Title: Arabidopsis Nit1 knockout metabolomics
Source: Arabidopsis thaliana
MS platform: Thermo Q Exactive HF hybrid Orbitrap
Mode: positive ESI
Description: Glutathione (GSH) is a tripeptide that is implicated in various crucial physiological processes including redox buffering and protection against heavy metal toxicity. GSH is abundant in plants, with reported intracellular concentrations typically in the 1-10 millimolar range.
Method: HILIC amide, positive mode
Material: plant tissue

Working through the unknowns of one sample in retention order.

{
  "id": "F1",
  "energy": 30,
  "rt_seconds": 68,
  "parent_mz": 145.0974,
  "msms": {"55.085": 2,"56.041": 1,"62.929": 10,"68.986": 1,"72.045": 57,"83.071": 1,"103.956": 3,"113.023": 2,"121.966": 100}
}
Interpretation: Likely formula C6H12N2O2 ([M+H]+, ion C6H13N2O2+). Much of the strong signal is not assigned to this ion. The spectrum may be mixed.

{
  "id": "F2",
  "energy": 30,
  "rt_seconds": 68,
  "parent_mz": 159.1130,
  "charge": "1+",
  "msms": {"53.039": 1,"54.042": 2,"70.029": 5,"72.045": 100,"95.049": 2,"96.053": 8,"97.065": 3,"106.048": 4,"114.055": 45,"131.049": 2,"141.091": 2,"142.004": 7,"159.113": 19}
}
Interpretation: Tentatively N,N-dimethylmorpholine-4-carboxamide, CN(C)C(=O)N1CCOCC1 (C7H14N2O2, [M+H]+). Likely class: Oxazinanes. Estimated probability 0.62.
Ranked candidates for C7H14N2O2 [M+H]+: N,N-dimethylmorpholine-4-carboxamide, CN(C)C(=O)N1CCOCC1, p=0.62; none of these, p=0.38
Peaks: m/z 159.113 C7H15N2O2+ precursor; m/z 114.055 C5H8NO2+ (loss of C2H7N); m/z 72.045 C3H6NO+ (loss of C4H9NO); m/z 70.029 C3H4NO+ (loss of C4H11NO)

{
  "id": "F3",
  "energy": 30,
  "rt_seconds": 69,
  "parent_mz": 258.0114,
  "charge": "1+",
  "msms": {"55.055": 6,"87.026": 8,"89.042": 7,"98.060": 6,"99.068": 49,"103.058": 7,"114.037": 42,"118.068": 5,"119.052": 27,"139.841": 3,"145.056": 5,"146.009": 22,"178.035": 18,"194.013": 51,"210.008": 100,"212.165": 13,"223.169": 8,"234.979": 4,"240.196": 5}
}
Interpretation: Mass differences fit CH4S to 210.008. Low-mass fragments fit 55.055 C4H7+.

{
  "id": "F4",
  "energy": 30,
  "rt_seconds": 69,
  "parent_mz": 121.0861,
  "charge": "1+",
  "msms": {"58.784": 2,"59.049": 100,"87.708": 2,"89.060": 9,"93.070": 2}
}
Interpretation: Tentatively 2-(2-Methoxyethoxy)ethanol, COCCOCCO or a related isomer (C5H12O3, [M+H]+). Likely class: Organooxygen compounds. Estimated probability 0.51.
Ranked candidates for C5H12O3 [M+H]+: 2-(2-Methoxyethoxy)ethanol, COCCOCCO, p=0.47; none of these, p=0.53
Peaks: m/z 89.060 C4H9O2+ (loss of CH4O); m/z 59.049 C3H7O+ (loss of C2H6O2)

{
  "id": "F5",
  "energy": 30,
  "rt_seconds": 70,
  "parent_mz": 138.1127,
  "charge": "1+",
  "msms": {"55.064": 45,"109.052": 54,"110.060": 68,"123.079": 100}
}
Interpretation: Composition C5H16NO3+; not identified further. This ion alone may not settle the call.

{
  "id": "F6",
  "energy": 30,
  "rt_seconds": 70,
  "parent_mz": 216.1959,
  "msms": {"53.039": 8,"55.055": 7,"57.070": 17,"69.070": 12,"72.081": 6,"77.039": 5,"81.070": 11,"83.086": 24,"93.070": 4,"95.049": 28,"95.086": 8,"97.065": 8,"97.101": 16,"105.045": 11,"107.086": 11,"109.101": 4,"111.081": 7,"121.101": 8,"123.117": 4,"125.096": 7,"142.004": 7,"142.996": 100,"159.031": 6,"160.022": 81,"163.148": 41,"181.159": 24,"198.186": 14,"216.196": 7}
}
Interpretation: Tentative composition C12H26NO2+. Estimated probability 0.52.
Peaks: m/z 216.196 C12H26NO2+ precursor; m/z 198.186 C12H24NO+ (loss of H2O); m/z 181.159 C12H21O+ (loss of H2O + NH3); m/z 163.148 C12H19+ (loss of 2 H2O + NH3); m/z 121.101 C9H13+ (loss of C3H13NO2); m/z 111.081 C7H11O+; m/z 109.101 C8H13+; m/z 107.086 C8H11+; m/z 97.101 C7H13+; m/z 97.065 C6H9O+; m/z 95.086 C7H11+; m/z 95.049 C6H7O+; m/z 93.070 C7H9+; m/z 83.086 C6H11+; m/z 81.070 C6H9+; m/z 77.039 C6H5+; m/z 72.081 C4H10N+; m/z 69.070 C5H9+; m/z 57.070 C4H9+; m/z 55.055 C4H7+; m/z 53.039 C4H5+

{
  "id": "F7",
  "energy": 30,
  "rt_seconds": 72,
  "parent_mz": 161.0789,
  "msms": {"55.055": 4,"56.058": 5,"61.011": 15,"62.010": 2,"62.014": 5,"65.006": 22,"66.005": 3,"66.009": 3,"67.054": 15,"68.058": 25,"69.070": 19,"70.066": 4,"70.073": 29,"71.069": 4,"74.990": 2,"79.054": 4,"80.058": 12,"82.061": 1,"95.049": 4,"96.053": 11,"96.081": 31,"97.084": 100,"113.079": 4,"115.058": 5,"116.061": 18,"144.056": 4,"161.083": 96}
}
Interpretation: Low-mass fragments fit 96.081 C6H10N+. The spectrum may be mixed.

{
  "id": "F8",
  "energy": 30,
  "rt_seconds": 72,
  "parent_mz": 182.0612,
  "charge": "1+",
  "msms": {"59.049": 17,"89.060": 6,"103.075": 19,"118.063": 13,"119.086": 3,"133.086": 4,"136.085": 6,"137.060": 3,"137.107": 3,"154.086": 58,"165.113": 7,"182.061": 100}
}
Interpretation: Tentative composition C7H13NNaOS+.
